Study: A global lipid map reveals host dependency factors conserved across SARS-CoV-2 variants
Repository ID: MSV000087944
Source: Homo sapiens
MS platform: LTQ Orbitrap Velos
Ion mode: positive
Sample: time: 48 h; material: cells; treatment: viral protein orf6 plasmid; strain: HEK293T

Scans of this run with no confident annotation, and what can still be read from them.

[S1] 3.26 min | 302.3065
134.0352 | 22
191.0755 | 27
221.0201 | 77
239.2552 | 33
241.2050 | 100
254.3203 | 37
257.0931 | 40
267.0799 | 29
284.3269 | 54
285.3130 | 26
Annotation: Best ion formula, uncertain: C18H40NO2+. Much of the strong signal is not assigned to this ion.

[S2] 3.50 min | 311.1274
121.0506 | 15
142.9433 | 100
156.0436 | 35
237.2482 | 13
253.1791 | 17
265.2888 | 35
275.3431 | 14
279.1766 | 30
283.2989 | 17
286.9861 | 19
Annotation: Best ion formula, uncertain: C14H28ClOS2+. A better scan would help confirm this. Much of the strong signal is not assigned to this ion.

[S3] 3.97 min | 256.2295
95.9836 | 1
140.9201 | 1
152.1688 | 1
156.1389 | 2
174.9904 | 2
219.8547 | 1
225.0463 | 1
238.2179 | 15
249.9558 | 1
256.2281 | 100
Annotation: Neutral losses: H2O to 238.2179. Low-mass fragments fit 156.1389 C9H18NO+. No formula scored well. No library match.
